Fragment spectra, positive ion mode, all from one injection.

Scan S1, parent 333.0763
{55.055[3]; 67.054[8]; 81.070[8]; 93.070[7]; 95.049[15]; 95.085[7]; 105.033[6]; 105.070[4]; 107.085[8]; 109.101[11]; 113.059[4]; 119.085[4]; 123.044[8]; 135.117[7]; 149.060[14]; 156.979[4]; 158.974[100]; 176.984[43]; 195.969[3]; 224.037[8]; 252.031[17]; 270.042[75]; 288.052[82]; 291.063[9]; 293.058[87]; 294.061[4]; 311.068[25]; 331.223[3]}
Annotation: Best ion formula, uncertain: C20H13O5+. This spectrum alone may not be enough to confirm it. Much of the strong signal is not assigned to this ion. Observed at 2.4 min.

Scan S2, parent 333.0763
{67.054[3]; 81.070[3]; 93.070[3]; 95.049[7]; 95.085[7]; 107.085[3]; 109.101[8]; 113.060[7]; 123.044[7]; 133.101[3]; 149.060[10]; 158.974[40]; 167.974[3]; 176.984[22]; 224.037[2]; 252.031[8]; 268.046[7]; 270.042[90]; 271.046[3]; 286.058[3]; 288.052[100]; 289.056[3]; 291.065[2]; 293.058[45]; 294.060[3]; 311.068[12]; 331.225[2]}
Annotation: Best ion formula, uncertain: C20H13O5+. This spectrum alone may not be enough to confirm it. Much of the strong signal is not assigned to this ion. Observed at 2.4 min.

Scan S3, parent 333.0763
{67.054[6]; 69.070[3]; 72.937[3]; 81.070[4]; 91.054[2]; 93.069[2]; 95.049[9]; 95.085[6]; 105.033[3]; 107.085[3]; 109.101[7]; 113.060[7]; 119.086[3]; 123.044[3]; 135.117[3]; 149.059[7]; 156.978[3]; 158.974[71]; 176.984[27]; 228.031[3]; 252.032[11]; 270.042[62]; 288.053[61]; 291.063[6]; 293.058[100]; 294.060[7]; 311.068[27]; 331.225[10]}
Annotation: Best ion formula, uncertain: C20H13O5+. This spectrum alone may not be enough to confirm it. Much of the strong signal is not assigned to this ion. Observed at 2.4 min.

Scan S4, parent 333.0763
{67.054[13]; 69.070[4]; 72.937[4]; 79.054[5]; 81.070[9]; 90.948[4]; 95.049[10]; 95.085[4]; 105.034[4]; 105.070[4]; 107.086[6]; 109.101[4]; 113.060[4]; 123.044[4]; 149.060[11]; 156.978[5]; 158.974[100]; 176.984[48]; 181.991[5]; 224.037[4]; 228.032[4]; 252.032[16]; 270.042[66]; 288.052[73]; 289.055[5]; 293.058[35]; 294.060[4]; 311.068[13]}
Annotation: Best ion formula, uncertain: C20H13O5+. This spectrum alone may not be enough to confirm it. Much of the strong signal is not assigned to this ion. Observed at 2.4 min.

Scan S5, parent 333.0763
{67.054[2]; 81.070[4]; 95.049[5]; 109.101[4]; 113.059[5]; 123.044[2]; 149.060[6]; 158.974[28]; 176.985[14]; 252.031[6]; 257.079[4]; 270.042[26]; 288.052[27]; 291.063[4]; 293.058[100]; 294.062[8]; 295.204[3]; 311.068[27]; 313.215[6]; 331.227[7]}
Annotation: Best ion formula, uncertain: C20H13O5+. This spectrum alone may not be enough to confirm it. Much of the strong signal is not assigned to this ion. Observed at 2.4 min.

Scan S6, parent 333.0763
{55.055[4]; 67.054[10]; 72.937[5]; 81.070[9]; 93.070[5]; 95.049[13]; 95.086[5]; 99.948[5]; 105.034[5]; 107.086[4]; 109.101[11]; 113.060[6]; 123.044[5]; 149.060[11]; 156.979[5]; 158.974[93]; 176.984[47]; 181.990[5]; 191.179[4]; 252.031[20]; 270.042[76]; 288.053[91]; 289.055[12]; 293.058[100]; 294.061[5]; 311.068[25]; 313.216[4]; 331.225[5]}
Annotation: Best ion formula, uncertain: C20H13O5+. This spectrum alone may not be enough to confirm it. Much of the strong signal is not assigned to this ion. Observed at 2.4 min.

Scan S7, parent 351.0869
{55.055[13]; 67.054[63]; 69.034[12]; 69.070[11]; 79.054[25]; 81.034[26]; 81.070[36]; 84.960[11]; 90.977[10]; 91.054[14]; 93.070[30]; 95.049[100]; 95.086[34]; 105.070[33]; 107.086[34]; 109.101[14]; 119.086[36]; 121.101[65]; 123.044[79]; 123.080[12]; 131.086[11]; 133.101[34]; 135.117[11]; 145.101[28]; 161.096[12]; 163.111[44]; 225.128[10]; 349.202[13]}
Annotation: Best ion formula, uncertain: C20H15O6+. This scan alone may not settle the call. Observed at 2.4 min.

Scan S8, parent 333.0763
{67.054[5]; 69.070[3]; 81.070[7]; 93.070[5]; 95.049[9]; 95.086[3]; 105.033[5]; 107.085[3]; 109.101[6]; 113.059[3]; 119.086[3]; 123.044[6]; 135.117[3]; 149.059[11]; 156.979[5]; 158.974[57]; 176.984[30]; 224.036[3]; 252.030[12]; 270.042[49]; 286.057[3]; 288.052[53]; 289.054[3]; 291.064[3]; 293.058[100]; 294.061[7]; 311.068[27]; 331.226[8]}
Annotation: Best ion formula, uncertain: C20H13O5+. This spectrum alone may not be enough to confirm it. Much of the strong signal is not assigned to this ion. Observed at 2.4 min.

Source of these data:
Species named by the depositors: Alternaria
Acquired on: Q Exactive
This injection: method: C18 reverse phase, positive ESI, Q Exactive; extract: ethyl acetate
Dataset: Chemical and Genetic Fungal Diversity
